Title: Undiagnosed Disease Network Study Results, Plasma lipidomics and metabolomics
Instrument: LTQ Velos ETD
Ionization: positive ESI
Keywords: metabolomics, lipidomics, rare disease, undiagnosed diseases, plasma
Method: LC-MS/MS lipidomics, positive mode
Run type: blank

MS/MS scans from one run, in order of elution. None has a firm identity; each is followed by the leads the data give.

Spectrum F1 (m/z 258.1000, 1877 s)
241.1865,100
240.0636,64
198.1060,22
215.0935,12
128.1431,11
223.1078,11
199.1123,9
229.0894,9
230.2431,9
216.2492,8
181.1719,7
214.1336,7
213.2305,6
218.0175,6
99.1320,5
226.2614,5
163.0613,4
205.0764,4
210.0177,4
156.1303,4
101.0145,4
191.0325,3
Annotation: Neutral losses: HNCO to 215.0935.

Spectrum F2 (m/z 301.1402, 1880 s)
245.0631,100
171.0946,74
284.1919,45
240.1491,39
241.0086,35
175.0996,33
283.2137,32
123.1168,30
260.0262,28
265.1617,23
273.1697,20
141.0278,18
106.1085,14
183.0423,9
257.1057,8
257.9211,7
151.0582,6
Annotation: Best ion formula, uncertain: C16H22NaO4+. This scan alone may not settle the call.

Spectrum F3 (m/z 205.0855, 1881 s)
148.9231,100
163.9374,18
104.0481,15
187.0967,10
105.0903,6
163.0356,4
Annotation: Best ion formula, uncertain: C12H13O3+. This scan alone may not settle the call. Much of the strong signal is not assigned to this ion.

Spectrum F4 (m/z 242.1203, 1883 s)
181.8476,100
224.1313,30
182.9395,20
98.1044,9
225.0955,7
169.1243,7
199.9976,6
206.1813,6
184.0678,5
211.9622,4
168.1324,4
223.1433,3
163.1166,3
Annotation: Best ion formula, uncertain: C12H20NO2S+. This scan alone may not settle the call. Much of the strong signal is not assigned to this ion.

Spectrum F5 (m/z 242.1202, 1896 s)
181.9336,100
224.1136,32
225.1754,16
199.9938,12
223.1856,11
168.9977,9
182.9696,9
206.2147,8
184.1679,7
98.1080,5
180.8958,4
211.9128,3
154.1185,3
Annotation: Best ion formula, uncertain: C12H20NO2S+. This scan alone may not settle the call. Much of the strong signal is not assigned to this ion.

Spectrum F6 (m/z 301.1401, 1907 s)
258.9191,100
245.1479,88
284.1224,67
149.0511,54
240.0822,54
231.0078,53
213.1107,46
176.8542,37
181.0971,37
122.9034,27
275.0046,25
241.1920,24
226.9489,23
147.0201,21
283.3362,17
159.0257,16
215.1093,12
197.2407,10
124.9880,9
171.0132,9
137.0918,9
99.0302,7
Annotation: Best ion formula, uncertain: C16H22NaO4+. This scan alone may not settle the call.

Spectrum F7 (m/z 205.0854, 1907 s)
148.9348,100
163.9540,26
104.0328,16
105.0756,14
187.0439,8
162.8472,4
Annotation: Best ion formula, uncertain: C12H13O3+. This scan alone may not settle the call. Much of the strong signal is not assigned to this ion.

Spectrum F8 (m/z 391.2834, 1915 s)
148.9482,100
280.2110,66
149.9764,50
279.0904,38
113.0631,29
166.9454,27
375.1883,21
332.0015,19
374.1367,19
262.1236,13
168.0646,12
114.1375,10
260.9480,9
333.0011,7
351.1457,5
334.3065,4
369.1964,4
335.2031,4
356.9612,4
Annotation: Best ion formula, uncertain: C24H39O4+. This scan alone may not settle the call. Much of the strong signal is not assigned to this ion.

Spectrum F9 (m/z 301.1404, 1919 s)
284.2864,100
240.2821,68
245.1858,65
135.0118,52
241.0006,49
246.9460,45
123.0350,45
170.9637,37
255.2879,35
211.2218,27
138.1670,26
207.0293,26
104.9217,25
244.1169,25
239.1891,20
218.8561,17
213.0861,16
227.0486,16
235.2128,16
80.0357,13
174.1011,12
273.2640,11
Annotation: Best ion formula, uncertain: C16H22NaO4+. This scan alone may not settle the call.

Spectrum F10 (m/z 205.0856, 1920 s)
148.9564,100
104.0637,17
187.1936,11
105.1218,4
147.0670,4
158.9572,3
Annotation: Composition C12H13O3+; not identified further. This scan alone may not settle the call. Much of the strong signal is not assigned to this ion.

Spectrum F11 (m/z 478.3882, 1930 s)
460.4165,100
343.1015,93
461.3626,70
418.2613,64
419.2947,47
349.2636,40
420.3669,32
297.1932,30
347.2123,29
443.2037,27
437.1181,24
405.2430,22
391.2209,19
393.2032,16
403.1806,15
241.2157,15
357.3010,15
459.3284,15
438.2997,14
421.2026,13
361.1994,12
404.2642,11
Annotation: Fragment formulas: 461.3626 C29H49O4+, 241.2157 C15H29O2+. Best ion formula, uncertain: C29H52NO4+. Much of the strong signal is not assigned to this ion.

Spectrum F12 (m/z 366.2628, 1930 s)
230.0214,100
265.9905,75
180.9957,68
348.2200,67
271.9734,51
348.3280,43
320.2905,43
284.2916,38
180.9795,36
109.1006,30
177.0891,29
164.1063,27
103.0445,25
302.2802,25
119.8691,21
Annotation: Best ion formula, uncertain: C21H36NO4+. This scan alone may not settle the call.

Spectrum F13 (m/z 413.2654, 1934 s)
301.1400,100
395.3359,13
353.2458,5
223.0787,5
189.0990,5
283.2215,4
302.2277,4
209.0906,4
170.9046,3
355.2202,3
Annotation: Ion C24H38NaO4+, likely [M+Na]+ of C24H38O4; structure open. Class: Benzene and substituted derivatives. Estimated probability 0.79.
Structure candidates for C24H38O4 [M+Na]+, most likely first: Dioctyl Phthalate, CCCCCCCCOC(=O)c1ccccc1C(=O)OCCCCCCCC: 0.08; Diisooctyl phthalate, CC(C)CCCCCOC(=O)c1ccccc1C(=O)OCCCCCC(C)C: 0.08; none of these: 0.84

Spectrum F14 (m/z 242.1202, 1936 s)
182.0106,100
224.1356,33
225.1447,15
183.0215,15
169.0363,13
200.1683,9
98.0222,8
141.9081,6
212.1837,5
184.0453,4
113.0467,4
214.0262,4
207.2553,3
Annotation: Best ion formula, uncertain: C12H20NO2S+. This scan alone may not settle the call. Much of the strong signal is not assigned to this ion.

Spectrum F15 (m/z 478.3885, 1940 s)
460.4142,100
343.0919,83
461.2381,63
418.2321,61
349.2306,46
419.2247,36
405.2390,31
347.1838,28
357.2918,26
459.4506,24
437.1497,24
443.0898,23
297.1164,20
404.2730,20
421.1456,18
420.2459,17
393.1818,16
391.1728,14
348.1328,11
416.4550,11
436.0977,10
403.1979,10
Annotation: Best ion formula, uncertain: C29H52NO4+. Much of the strong signal is not assigned to this ion.

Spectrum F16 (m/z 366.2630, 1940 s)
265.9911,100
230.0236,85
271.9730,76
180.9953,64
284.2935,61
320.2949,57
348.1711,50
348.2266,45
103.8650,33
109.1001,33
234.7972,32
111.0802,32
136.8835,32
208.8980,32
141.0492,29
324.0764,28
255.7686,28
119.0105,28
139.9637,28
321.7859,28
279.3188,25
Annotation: Best ion formula, uncertain: C21H36NO4+. This scan alone may not settle the call.

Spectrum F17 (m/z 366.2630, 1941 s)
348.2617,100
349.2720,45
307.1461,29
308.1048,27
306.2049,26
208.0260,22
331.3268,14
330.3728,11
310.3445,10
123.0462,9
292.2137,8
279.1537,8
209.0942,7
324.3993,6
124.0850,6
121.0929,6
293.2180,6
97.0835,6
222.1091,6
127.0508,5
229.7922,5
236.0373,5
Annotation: Best ion formula, uncertain: C21H36NO4+. This scan alone may not settle the call. Much of the strong signal is not assigned to this ion.

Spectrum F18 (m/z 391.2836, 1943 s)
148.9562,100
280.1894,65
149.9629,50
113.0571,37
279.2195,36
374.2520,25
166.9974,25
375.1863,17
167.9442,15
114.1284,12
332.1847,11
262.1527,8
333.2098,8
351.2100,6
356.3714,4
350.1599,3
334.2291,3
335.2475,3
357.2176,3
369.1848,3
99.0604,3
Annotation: Best ion formula, uncertain: C24H39O4+. This scan alone may not settle the call. Much of the strong signal is not assigned to this ion.

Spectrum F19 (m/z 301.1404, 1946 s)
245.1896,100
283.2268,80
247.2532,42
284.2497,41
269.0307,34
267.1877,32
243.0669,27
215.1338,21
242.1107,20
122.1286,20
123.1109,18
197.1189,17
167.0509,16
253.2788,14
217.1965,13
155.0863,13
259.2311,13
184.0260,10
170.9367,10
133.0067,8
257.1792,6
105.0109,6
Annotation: Best ion formula, uncertain: C16H22NaO4+. This scan alone may not settle the call.

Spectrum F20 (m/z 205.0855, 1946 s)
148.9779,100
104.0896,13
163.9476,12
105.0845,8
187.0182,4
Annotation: Best ion formula, uncertain: C12H13O3+. This scan alone may not settle the call. Much of the strong signal is not assigned to this ion.

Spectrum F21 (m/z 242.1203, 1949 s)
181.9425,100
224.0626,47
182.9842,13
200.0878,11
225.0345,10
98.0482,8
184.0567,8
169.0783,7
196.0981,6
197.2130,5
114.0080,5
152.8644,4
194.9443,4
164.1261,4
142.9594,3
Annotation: Best ion formula, uncertain: C12H20NO2S+. This scan alone may not settle the call. Much of the strong signal is not assigned to this ion.

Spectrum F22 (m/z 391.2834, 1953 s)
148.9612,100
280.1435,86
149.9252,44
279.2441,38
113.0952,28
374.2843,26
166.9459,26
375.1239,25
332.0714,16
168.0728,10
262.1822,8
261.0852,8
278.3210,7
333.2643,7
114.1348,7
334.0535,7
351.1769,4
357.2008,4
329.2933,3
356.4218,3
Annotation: Best ion formula, uncertain: C24H39O4+. Much of the strong signal is not assigned to this ion.
